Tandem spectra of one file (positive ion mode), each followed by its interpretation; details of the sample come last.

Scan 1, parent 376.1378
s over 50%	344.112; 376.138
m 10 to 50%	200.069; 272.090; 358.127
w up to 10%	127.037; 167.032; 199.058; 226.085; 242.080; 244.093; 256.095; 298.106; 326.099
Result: Tentative composition C17H23NNaO7+. RT 3.0 min.
Peaks: 127.037 C4H8NaO3+ | 167.032 C6H8NaO4+ | 199.058 C7H12NaO5+ | 200.069 C10H11NNaO2+ | 242.080 C12H13NNaO3+ | 256.095 C13H15NNaO3+ | 272.090 C13H15NNaO4+ | 298.106 C15H17NNaO4+ | 344.112 C16H19NNaO6+ | 358.127 C17H21NNaO6+ | 376.138 C17H23NNaO7+ precursor

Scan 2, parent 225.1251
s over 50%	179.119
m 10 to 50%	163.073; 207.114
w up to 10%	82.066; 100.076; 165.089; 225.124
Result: C11H17N2O3+; most likely C11H16N2O3 as [M+H]+. No structure assigned. Class: Carboxylic acids and derivatives. RT 3.0 min.
Chance of each structure for C11H16N2O3 [M+H]+: O=C1C2CCCN2C(=O)C2(O)CCCCN12 (in silico) 0.06 | O=C1C2CCCCN2C(=O)C2(O)CCCN12 (in silico) 0.06 | other 0.88
Peaks: 82.066 C5H8N+ | 179.119 C10H15N2O+ | 207.114 C11H15N2O2+ | 225.124 C11H17N2O3+ precursor

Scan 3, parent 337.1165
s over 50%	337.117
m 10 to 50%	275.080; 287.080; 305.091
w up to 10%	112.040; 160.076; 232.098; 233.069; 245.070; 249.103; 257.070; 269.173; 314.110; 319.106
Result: C17H18N2NaO4+; most likely C17H18N2O4 as [M+Na]+. No structure assigned. RT 3.2 min.
Chance of each structure for C17H18N2O4 [M+Na]+: COC(CC(=O)c1nccc2c1[nH]c1ccccc12)C(O)CO (in silico) 0.16 | other 0.84
Peaks: 275.080 C15H12N2NaO2+ | 305.091 C16H14N2NaO3+ | 337.117 C17H18N2NaO4+ precursor

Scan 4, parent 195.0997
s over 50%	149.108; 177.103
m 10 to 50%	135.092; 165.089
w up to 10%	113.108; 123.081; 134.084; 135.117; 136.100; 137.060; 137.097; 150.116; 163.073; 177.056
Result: Tentative composition C7H11N6O+. May be an in-source fragment. RT 3.2 min.

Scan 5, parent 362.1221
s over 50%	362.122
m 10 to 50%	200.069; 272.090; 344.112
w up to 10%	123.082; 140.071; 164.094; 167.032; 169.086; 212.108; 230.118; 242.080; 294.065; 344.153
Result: Tentative composition C16H21NNaO7+. Another ion of the same compound would help confirm this. RT 3.0 min.
Peaks: 140.071 C7H10NO2+ | 167.032 C6H8NaO4+ | 200.069 C10H11NNaO2+ | 212.108 C14H14NO+ | 230.118 C14H16NO2+ | 242.080 C12H13NNaO3+ | 272.090 C13H15NNaO4+ | 344.112 C16H19NNaO6+ | 362.122 C16H21NNaO7+ precursor

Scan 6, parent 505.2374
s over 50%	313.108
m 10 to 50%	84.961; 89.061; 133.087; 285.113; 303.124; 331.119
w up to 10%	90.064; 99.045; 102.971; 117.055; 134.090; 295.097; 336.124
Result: Fragments with one fitting formula: 133.087 C6H13O3+, 117.055 C5H9O3+, 89.061 C4H9O2+. Commonly read as 89.061 (polyethylene glycol unit), though other structures fit. Tentative formulas, best first: C27H38O7P+, score 0.39. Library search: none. RT 3.1 min.

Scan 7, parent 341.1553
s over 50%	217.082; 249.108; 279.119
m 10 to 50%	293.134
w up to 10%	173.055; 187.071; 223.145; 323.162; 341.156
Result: C11H22N6NaO5+; most likely C11H22N6O5 as [M+Na]+. No structure assigned. RT 3.2 min.
Chance of each structure for C11H22N6O5 [M+Na]+: COCNc1nc(N(CO)COC)nc(N(CO)COC)n1 0.20 | COCN(CO)c1nc(NCO)nc(N(COC)COC)n1 0.17 | other 0.63
Peaks: 249.108 C8H14N6NaO2+ | 279.119 C9H16N6NaO3+ | 293.134 C10H18N6NaO3+ | 341.156 C11H22N6NaO5+ precursor

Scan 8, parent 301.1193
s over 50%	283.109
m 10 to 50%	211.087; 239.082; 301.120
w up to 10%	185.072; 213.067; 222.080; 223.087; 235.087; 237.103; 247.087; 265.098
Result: Tentatively 3,4,5-trihydroxy-1-(9H-pyrido[3,4-b]indol-1-yl)pentan-1-one, O=C(CC(O)C(O)CO)c1nccc2c1[nH]c1ccccc12 (C16H16N2O4, [M+H]+). Class: Harmala alkaloids. RT 2.7 min.
Chance of each structure for C16H16N2O4 [M+H]+: 3,4,5-trihydroxy-1-(9H-pyrido[3,4-b]indol-1-yl)pentan-1-one, O=C(CC(O)C(O)CO)c1nccc2c1[nH]c1ccccc12 0.64 | 3,4,5-trihydroxy-2-(9H-pyrido[3,4-b]indol-1-yl)pentanal, O=CC(c1nccc2c1[nH]c1ccccc12)C(O)C(O)CO 0.03 | other 0.33
Peaks: 185.072 C11H9N2O+ | 211.087 C13H11N2O+ | 235.087 C15H11N2O+ | 239.082 C14H11N2O2+ | 247.087 C16H11N2O+ | 265.098 C16H13N2O2+ | 283.109 C16H15N2O3+ | 301.120 C16H17N2O4+ precursor

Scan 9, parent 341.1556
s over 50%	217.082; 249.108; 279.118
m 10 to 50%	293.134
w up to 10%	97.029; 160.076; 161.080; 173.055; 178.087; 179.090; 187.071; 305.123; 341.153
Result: C11H22N6NaO5+; most likely C11H22N6O5 as [M+Na]+. No structure assigned. RT 3.0 min.
Chance of each structure for C11H22N6O5 [M+Na]+: COCNc1nc(N(CO)COC)nc(N(CO)COC)n1 0.20 | COCN(CO)c1nc(NCO)nc(N(COC)COC)n1 0.17 | other 0.63
Peaks: 249.108 C8H14N6NaO2+ | 279.118 C9H16N6NaO3+ | 293.134 C10H18N6NaO3+ | 341.153 C11H22N6NaO5+ precursor

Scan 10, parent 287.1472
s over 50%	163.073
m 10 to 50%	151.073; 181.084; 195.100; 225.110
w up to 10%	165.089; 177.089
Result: Formula: undetermined. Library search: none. RT 3.0 min.

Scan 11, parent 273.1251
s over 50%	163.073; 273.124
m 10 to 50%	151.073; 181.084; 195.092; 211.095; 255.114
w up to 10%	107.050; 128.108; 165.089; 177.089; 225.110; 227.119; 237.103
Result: Tentative composition C15H17N2O3+. A better scan would help confirm this. Much of the strong signal is not assigned to this ion. RT 2.7 min.

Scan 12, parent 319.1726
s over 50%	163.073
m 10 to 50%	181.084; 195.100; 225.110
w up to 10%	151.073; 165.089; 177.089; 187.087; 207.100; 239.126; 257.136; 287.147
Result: Tentatively COCN(CO)c1nc(NCO)nc(N(COC)COC)n1 or a related isomer (C11H22N6O5, [M+H]+). RT 3.2 min.
Chance of each structure for C11H22N6O5 [M+H]+: COCN(CO)c1nc(NCO)nc(N(COC)COC)n1 0.30 | COCNc1nc(N(CO)COC)nc(N(CO)COC)n1 0.24 | other 0.46
Peaks: 165.089 C6H9N6+ | 181.084 C5H13N2O5+ | 225.110 C8H13N6O2+ | 239.126 C9H15N6O2+

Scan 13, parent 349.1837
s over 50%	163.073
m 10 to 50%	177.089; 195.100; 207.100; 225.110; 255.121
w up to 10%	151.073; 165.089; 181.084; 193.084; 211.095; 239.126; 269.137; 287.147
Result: Tentatively COCN(CO)c1nc(N(CO)CO)nc(N(COC)COC)n1 or a related isomer (C12H24N6O6, [M+H]+). Class: Organonitrogen compounds. RT 3.3 min.
Chance of each structure for C12H24N6O6 [M+H]+: COCN(CO)c1nc(N(CO)COC)nc(N(CO)COC)n1 0.30 | COCN(CO)c1nc(N(CO)CO)nc(N(COC)COC)n1 0.26 | other 0.44
Peaks: 163.073 C6H7N6+ | 177.089 C7H9N6+ | 207.100 C7H15N2O5+ | 211.095 C6H15N2O6+ | 225.110 C7H17N2O6+ | 255.121 C9H15N6O3+ | 269.137 C10H17N6O3+

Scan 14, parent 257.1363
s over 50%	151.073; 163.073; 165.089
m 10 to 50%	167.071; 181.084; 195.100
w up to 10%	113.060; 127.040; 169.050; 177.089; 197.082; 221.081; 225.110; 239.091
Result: Tentative composition C9H17N6O3+. RT 2.8 min.
Chance of each structure for C9H16N6O3 [M+H]+: COCNc1nc(NCC=O)nc(NCOC)n1 0.11 | N-[4,6-bis(methoxymethylamino)-1,3,5-triazin-2-yl]acetamide, COCNc1nc(NCOC)nc(NC(C)=O)n1 0.05 | other 0.84
Peaks: 163.073 C6H7N6+ | 165.089 C6H9N6+ | 181.084 C6H9N6O+ | 195.100 C7H11N6O+ | 225.110 C8H13N6O2+

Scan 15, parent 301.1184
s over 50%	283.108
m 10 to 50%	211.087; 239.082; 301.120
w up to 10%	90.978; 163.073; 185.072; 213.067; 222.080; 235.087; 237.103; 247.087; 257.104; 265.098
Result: Tentatively 3,4,5-trihydroxy-1-(9H-pyrido[3,4-b]indol-1-yl)pentan-1-one, O=C(CC(O)C(O)CO)c1nccc2c1[nH]c1ccccc12 (C16H16N2O4, [M+H]+). Class: Harmala alkaloids. RT 2.8 min.
Chance of each structure for C16H16N2O4 [M+H]+: 3,4,5-trihydroxy-1-(9H-pyrido[3,4-b]indol-1-yl)pentan-1-one, O=C(CC(O)C(O)CO)c1nccc2c1[nH]c1ccccc12 0.64 | 3,4,5-trihydroxy-2-(9H-pyrido[3,4-b]indol-1-yl)pentanal, O=CC(c1nccc2c1[nH]c1ccccc12)C(O)C(O)CO 0.03 | other 0.33
Peaks: 163.073 C5H11N2O4+ | 185.072 C11H9N2O+ | 211.087 C13H11N2O+ | 235.087 C15H11N2O+ | 239.082 C14H11N2O2+ | 247.087 C16H11N2O+ | 265.098 C16H13N2O2+ | 283.108 C16H15N2O3+ | 301.120 C16H17N2O4+ precursor

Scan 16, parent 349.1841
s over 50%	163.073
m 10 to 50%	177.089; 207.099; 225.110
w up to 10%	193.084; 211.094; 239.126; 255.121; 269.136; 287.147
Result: Tentatively COCN(CO)c1nc(N(CO)CO)nc(N(COC)COC)n1 or a related isomer (C12H24N6O6, [M+H]+). Class: Organonitrogen compounds. RT 3.1 min.
Chance of each structure for C12H24N6O6 [M+H]+: COCN(CO)c1nc(N(CO)COC)nc(N(CO)COC)n1 0.30 | COCN(CO)c1nc(N(CO)CO)nc(N(COC)COC)n1 0.26 | other 0.44
Peaks: 207.099 C7H15N2O5+ | 225.110 C7H17N2O6+ | 255.121 C9H15N6O3+ | 269.136 C10H17N6O3+

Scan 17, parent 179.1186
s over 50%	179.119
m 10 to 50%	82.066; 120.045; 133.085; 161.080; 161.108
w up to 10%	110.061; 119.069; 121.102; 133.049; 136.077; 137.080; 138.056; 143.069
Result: Tentative composition C10H15N2O+. RT 3.0 min.

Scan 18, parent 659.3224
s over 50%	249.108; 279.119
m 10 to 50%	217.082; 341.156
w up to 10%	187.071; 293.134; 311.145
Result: Tentative composition C22H44N12NaO10+. RT 3.0 min.
Chance of each structure for C11H22N6O5 [2M+Na]+: COCN(CO)c1nc(NCO)nc(N(COC)COC)n1 0.30 | COCNc1nc(N(CO)COC)nc(N(CO)COC)n1 0.10 | COCN(CO)c1nc(N(C)CO)nc(N(CO)COC)n1 (in silico) 0.03 | other 0.57

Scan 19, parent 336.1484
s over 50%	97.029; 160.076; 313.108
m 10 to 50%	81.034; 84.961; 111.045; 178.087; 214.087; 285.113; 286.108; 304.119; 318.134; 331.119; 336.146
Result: Likely calcium adduct ion: CaC16H26NO4+. RT 3.1 min.

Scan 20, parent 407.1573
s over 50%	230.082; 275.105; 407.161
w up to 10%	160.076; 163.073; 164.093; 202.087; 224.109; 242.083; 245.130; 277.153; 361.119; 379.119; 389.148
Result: Tentative formulas, best first: C18H23N4O7+, score 0.68. Top candidate: [M+H]+ of C18H22N4O7. Under C18H23N4O7+: fragment formulas: 275.105 C14H15N2O4+, 230.082 C13H12NO3+. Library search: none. RT 3.2 min.

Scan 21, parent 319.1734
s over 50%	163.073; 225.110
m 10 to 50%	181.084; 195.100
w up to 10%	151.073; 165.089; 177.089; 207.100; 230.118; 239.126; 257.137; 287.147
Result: Tentatively COCN(CO)c1nc(NCO)nc(N(COC)COC)n1 or a related isomer (C11H22N6O5, [M+H]+). RT 3.1 min.
Chance of each structure for C11H22N6O5 [M+H]+: COCN(CO)c1nc(NCO)nc(N(COC)COC)n1 0.30 | COCNc1nc(N(CO)COC)nc(N(CO)COC)n1 0.24 | other 0.46
Peaks: 177.089 C6H13N2O4+ | 181.084 C5H13N2O5+ | 195.100 C6H15N2O5+ | 225.110 C8H13N6O2+ | 239.126 C9H15N6O2+

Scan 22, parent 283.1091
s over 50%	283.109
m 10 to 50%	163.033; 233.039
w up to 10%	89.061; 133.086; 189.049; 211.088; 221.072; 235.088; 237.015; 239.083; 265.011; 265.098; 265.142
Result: Tentative composition C16H15N2O3+. RT 2.7 min.

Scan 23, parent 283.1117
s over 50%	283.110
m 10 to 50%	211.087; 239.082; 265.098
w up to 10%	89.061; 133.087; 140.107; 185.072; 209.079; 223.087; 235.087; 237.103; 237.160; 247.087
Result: Fragments with one fitting formula: 140.107 C8H14NO+, 89.061 C4H9O2+. Commonly read as 89.061 (polyethylene glycol unit), though other structures fit. Formula: undetermined. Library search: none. RT 2.9 min.

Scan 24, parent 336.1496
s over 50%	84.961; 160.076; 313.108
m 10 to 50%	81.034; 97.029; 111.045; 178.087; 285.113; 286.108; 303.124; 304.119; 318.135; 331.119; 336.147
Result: Likely calcium adduct ion: CaC16H26NO4+. RT 2.9 min.

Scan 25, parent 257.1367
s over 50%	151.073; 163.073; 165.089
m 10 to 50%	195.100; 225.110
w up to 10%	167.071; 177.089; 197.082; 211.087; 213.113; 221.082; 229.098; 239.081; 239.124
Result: Tentative composition C9H17N6O3+. RT 3.2 min.
Chance of each structure for C9H16N6O3 [M+H]+: COCNc1nc(NCC=O)nc(NCOC)n1 0.11 | N-[4,6-bis(methoxymethylamino)-1,3,5-triazin-2-yl]acetamide, COCNc1nc(NCOC)nc(NC(C)=O)n1 0.05 | other 0.84
Peaks: 163.073 C6H7N6+ | 165.089 C6H9N6+ | 177.089 C7H9N6+ | 195.100 C7H11N6O+ | 225.110 C8H13N6O2+

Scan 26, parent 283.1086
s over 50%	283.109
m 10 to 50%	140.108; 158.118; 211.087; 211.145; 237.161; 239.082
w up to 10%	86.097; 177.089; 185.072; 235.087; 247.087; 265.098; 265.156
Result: C16H15N2O3+; most likely C16H14N2O3 as [M+H]+. No structure assigned. RT 3.1 min.
Peaks: 185.072 C11H9N2O+ | 211.087 C13H11N2O+ | 235.087 C15H11N2O+ | 239.082 C14H11N2O2+ | 265.098 C16H13N2O2+ | 283.109 C16H15N2O3+ precursor

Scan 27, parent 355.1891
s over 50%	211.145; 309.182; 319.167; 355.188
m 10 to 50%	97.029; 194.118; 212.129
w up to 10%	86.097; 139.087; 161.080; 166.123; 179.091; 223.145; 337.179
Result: C17H27N2O6+; most likely C17H26N2O6 as [M+H]+. No structure assigned. RT 2.9 min.
Chance of each structure for C17H26N2O6 [M+H]+: CC(C)CC1C(=O)N2CCCC2C2(O)OC(C(=O)O)(C(C)C)C(=O)N12 0.27 | other 0.73
Peaks: 86.097 C5H12N+ | 97.029 C5H5O2+ | 139.087 C7H11N2O+ | 166.123 C10H16NO+ | 194.118 C11H16NO2+ | 211.145 C11H19N2O2+ | 212.129 C11H18NO3+ | 223.145 C12H19N2O2+ | 309.182 C16H25N2O4+ | 319.167 C17H23N2O4+ | 337.179 C17H25N2O5+ | 355.188 C17H27N2O6+ precursor

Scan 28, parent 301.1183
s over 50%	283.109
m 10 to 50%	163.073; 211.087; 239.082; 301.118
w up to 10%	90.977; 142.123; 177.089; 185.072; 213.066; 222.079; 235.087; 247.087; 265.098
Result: Tentatively 3,4,5-trihydroxy-1-(9H-pyrido[3,4-b]indol-1-yl)pentan-1-one, O=C(CC(O)C(O)CO)c1nccc2c1[nH]c1ccccc12 (C16H16N2O4, [M+H]+). Class: Harmala alkaloids. RT 3.0 min.
Chance of each structure for C16H16N2O4 [M+H]+: 3,4,5-trihydroxy-1-(9H-pyrido[3,4-b]indol-1-yl)pentan-1-one, O=C(CC(O)C(O)CO)c1nccc2c1[nH]c1ccccc12 0.62 | 3,4,5-trihydroxy-2-(9H-pyrido[3,4-b]indol-1-yl)pentanal, O=CC(c1nccc2c1[nH]c1ccccc12)C(O)C(O)CO 0.03 | other 0.35
Peaks: 163.073 C5H11N2O4+ | 185.072 C11H9N2O+ | 211.087 C13H11N2O+ | 235.087 C15H11N2O+ | 239.082 C14H11N2O2+ | 247.087 C16H11N2O+ | 265.098 C16H13N2O2+ | 283.109 C16H15N2O3+ | 301.118 C16H17N2O4+ precursor

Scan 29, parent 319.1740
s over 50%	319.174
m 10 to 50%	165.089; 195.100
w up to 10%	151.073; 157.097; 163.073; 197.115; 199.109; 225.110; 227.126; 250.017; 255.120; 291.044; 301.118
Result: [M+Na]+ of C13H28O7, probably hexaethylene glycol monomethyl ether, COCCOCCOCCOCCOCCOCCO. Class: Organooxygen compounds. Another ion of the same compound would help confirm this. RT 2.7 min.
Peaks: 197.115 C9H18NaO3+ | 227.126 C10H20NaO4+ | 319.174 C13H28NaO7+ precursor

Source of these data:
Organism or sample type: Epicoccum nigrum
Instrument: Q Exactive
Preparation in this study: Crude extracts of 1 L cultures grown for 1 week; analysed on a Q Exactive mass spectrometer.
Time: 1 week
Material: crude extract of culture
Setting: dark
Strain: cf0051
Study: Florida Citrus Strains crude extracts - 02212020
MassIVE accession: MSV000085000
